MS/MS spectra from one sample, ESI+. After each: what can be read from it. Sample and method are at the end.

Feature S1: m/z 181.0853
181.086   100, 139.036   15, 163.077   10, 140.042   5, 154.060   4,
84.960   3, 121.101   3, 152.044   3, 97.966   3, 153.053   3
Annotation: Composition C10H13O3+; not identified further. This scan alone may not settle the call. RT = 3.4 min

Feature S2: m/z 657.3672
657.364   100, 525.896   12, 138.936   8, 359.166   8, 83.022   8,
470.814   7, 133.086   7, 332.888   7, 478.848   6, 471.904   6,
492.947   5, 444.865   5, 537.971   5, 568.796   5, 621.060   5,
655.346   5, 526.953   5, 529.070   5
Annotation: Tentative composition C28H58NaO15+. This ion alone may not settle the call. RT = 2.7 min

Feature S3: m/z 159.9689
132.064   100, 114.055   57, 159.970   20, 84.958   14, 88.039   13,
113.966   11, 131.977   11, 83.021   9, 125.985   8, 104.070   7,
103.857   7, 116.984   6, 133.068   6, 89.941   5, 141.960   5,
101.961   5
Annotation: No formula scored well. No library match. RT = 0.5 min

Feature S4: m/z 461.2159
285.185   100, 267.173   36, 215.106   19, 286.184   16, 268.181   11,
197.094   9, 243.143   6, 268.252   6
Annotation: Likely formula C25H32O8 ([M+H]+, ion C25H33O8+). RT = 3.6 min.
Annotated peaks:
285.185 = C19H25O2+
267.173 = C19H23O+
215.106 = C14H15O2+
197.094 = C14H13O+

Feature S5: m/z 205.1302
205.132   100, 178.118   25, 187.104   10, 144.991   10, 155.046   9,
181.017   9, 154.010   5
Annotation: Composition C10H18N2NaO+; not identified further. This scan alone may not settle the call. RT = 3.0 min

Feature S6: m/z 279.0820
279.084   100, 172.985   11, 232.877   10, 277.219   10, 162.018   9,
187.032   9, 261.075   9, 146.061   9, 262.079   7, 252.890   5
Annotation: Tentative composition C12H16NaO6+. This scan alone may not settle the call. RT = 2.7 min

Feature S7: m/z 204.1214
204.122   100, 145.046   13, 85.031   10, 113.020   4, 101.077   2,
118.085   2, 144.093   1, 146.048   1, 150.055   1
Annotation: Tentative composition C9H18NO4+. RT = 0.3 min

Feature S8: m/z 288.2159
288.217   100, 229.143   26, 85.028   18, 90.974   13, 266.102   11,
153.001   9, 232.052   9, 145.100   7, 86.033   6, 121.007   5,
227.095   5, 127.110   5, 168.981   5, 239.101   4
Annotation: Composition C15H30NO4+; not identified further. RT = 3.1 min

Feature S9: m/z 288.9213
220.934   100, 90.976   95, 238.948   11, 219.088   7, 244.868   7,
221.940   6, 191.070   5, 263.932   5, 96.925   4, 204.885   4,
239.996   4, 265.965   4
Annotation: Likely inorganic or metal-containing ion. RT = 0.2 min

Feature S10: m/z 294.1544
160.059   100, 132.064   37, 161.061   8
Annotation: Likely formula C12H23NO7 ([M+H]+, ion C12H24NO7+). Class: Carboxylic acids and derivatives. RT = 0.4 min.
Annotated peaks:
160.059 = C6H10NO4+
132.064 = C5H10NO3+

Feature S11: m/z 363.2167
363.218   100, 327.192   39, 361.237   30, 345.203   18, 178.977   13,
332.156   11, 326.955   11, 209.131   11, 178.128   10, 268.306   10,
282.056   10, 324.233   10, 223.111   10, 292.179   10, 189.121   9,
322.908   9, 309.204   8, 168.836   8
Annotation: Tentative composition C21H31O5+. RT = 3.1 min

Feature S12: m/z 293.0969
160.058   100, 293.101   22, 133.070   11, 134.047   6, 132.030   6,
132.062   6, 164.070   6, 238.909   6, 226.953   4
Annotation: Tentatively EDTA, O=C(O)CN(CCN(CC(=O)O)CC(=O)O)CC(=O)O (C10H16N2O8, [M+H]+). Class: Carboxylic acids and derivatives. RT = 1.0 min.
Structure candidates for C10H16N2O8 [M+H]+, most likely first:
EDTA, O=C(O)CN(CCN(CC(=O)O)CC(=O)O)CC(=O)O 62%
O=COCN(CCN(CC(=O)O)CC(=O)O)COC=O 9%
EDDS, O=C(O)CC(NCCNC(CC(=O)O)C(=O)O)C(=O)O 5%
not listed 24%
Annotated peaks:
164.070 = C9H10NO2+
160.058 = C6H10NO4+
132.030 = C4H6NO4+

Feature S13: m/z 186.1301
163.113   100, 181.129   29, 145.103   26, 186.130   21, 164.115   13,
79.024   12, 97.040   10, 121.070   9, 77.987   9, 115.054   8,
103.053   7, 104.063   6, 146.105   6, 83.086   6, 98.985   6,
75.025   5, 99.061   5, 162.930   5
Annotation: By mass alone: 83.086 C6H11+. No formula scored well. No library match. RT = 3.3 min

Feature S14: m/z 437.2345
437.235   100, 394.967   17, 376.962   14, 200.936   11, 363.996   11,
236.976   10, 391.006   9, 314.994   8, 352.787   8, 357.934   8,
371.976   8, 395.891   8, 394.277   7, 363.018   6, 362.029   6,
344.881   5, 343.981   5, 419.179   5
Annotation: Composition C18H38NaO10+; not identified further. This ion alone may not settle the call. RT = 2.5 min

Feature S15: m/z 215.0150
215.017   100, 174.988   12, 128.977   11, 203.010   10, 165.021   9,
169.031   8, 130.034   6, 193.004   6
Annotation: Composition C6H8NaO7+; not identified further. This ion alone may not settle the call. RT = 0.3 min

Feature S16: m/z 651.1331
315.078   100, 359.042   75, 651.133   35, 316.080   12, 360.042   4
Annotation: Candidate ion formulas, none certain: C32H27O15+ (92% of fragment height). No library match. RT = 0.3 min

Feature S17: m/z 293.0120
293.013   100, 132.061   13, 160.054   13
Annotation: Composition C9H10N4NaO2S2+; not identified further. This ion alone may not settle the call. RT = 2.5 min

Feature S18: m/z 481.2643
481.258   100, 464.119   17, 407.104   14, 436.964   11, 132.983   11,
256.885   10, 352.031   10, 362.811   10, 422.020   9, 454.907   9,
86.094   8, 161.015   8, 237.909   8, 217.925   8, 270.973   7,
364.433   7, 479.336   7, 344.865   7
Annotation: Tentative composition C20H42NaO11+. This ion alone may not settle the call. RT = 2.6 min

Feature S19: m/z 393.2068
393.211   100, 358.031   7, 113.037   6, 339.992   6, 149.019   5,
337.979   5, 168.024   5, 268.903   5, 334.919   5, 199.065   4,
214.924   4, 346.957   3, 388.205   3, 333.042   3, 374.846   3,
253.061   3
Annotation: Tentative composition C16H34NaO9+. This ion alone may not settle the call. RT = 2.4 min

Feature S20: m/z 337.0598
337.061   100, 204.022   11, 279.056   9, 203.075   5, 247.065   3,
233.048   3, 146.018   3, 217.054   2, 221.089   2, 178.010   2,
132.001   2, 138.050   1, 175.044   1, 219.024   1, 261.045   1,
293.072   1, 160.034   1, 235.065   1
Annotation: Candidate ion formulas, none certain: C13H13N4O5S+ (97% of fragment height). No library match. RT = 0.3 min

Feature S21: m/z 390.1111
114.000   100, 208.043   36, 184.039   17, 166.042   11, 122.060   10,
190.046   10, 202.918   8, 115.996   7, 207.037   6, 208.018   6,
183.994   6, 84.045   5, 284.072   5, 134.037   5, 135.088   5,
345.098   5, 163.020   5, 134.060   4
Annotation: [M+H]+ of C18H19N3O5S; probably cefprozil, CC=CC1=C(C(=O)O)N2C(=O)C(NC(=O)C(N)c3ccc(O)cc3)C2SC1 or a near isomer. Class: Lactams. RT = 2.3 min.
Structure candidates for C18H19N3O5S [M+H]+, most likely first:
cefprozil, CC=CC1=C(C(=O)O)N2C(=O)C(NC(=O)C(N)c3ccc(O)cc3)C2SC1 86%
CCC1OC(=O)C2=C1CSC1C(NC(=O)C(N)c3ccc(O)cc3)C(=O)N21 3%
not listed 11%
Annotated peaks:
284.072 = C16H14NO2S+
208.043 = C10H10NO2S+
208.018 = C8H6N3O2S+
207.037 = C9H7N2O4+
190.046 = C5H8N3O5+
166.042 = C7H8N3S+
163.020 = C9H7OS+
134.060 = C8H8NO+
134.037 = C3H8N3OS+
122.060 = C7H8NO+
115.996 = C3H2NO4+
114.000 = C4H4NOS+
84.045 = C4H6NO+

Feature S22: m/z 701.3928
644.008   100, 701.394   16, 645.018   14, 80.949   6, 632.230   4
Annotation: Tentative composition C30H62NaO16+. This ion alone may not settle the call. Some main peaks are unassigned, so the spectrum may be mixed. RT = 2.8 min

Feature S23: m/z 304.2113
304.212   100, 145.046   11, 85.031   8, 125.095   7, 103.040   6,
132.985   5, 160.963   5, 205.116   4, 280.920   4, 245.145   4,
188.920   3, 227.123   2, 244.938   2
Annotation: Tentative composition C15H30NO5+. This scan alone may not settle the call. RT = 2.7 min

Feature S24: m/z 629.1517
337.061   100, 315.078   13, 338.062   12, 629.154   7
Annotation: Candidate ion formulas, none certain: C30H29O15+ (100% of fragment height). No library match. RT = 0.3 min

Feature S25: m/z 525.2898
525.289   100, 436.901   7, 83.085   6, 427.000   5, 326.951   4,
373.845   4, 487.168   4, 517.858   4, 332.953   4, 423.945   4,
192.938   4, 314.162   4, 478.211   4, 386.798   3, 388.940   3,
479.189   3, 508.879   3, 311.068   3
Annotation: Composition C22H46NaO12+; not identified further. This ion alone may not settle the call. RT = 2.6 min

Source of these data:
Sample origin: Homo sapiens
Instrument: maXis
Dataset: DrugMetabolism
